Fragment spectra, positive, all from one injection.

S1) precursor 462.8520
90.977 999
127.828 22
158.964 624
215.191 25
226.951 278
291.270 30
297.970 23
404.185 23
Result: Probably not a sample metabolite as such: salt cluster ion, C4H8O10Cl2Na6K+. (p = 0.87). RT 453 s.

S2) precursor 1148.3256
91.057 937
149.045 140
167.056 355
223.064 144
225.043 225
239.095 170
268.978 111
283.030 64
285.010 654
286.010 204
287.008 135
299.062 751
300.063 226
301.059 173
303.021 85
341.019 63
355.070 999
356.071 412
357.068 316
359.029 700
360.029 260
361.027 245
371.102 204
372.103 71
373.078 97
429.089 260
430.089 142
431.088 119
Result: Reads as siloxane background ion. (p = 0.95). RT 454 s.

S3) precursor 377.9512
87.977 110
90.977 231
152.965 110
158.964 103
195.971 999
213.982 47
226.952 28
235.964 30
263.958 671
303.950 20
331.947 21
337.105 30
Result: Reads as inorganic or metal-containing ion. (p = 0.80). RT 454 s.

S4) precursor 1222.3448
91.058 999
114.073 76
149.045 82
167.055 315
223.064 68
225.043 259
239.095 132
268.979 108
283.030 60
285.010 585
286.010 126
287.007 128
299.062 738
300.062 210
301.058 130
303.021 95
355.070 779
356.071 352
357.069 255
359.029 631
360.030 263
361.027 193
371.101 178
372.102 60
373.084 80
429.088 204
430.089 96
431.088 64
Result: Reads as siloxane background ion. (p = 0.95). RT 456 s.

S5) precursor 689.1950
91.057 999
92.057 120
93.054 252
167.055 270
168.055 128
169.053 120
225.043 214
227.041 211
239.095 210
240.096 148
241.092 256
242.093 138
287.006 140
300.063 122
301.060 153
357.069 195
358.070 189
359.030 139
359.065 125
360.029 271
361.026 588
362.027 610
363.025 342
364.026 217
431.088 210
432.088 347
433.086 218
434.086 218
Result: No confident formula. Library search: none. RT 459 s.

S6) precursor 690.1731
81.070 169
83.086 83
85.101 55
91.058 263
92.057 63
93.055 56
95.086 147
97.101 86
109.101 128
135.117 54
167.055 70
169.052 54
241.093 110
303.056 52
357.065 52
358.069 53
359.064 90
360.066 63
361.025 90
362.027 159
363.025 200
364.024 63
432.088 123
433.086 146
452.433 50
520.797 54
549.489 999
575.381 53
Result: No confident formula. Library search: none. RT 461 s.

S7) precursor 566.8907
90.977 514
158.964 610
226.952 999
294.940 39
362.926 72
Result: Reads as inorganic or metal-containing ion. (p = 0.80). RT 461 s.

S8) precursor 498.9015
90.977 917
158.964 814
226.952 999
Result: Probably not a sample metabolite as such: salt cluster ion, C7H3O10F6Na6+. (p = 0.96). RT 463 s.

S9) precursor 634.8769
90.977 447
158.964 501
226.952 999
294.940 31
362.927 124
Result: Reads as inorganic or metal-containing ion. (p = 0.80). RT 463 s.

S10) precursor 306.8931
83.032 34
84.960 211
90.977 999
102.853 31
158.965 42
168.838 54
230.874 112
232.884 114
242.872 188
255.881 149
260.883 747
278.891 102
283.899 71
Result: Reads as inorganic or metal-containing ion. (p = 0.80). RT 465 s.

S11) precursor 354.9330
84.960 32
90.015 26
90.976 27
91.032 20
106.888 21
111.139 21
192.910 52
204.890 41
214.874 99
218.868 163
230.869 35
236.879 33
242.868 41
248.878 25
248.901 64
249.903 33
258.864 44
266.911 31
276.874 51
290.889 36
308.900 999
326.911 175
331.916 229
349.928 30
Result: Reads as inorganic or metal-containing ion. (p = 0.80). RT 465 s.

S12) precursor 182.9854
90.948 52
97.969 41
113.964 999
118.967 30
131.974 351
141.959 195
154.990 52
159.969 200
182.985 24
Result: Reads as inorganic or metal-containing ion. (p = 0.80). RT 465 s.

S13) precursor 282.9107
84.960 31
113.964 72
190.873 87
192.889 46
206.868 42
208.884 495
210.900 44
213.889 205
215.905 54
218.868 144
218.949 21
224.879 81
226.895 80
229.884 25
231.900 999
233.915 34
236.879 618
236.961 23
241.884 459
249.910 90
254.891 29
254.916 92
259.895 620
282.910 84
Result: Reads as inorganic or metal-containing ion. (p = 0.80). RT 465 s.

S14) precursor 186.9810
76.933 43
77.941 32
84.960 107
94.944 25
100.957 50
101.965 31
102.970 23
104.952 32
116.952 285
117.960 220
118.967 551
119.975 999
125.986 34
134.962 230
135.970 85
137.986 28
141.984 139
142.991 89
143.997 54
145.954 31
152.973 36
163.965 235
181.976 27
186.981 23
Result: Reads as inorganic or metal-containing ion. (p = 0.80). RT 466 s.

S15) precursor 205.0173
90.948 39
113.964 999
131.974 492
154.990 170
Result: Reads as inorganic or metal-containing ion. (p = 0.80). RT 466 s.

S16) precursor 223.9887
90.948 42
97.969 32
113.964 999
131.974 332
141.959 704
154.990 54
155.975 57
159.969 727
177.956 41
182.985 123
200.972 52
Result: Reads as inorganic or metal-containing ion. (p = 0.80). RT 466 s.

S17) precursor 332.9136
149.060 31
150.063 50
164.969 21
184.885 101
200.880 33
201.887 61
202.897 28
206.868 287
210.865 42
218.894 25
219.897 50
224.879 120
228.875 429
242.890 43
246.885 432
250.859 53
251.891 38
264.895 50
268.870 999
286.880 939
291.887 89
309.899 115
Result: Reads as inorganic or metal-containing ion. (p = 0.80). RT 466 s.

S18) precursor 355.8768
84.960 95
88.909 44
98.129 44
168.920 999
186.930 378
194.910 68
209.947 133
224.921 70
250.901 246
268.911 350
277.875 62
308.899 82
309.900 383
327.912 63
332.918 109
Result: Reads as inorganic or metal-containing ion. (p = 0.80). RT 466 s.

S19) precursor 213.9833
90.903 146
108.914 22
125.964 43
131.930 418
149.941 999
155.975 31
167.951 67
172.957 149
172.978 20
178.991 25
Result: Reads as inorganic or metal-containing ion. (p = 0.80). RT 467 s.

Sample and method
Acquired on: Q Exactive
Sample metadata: run type: blank
Dataset: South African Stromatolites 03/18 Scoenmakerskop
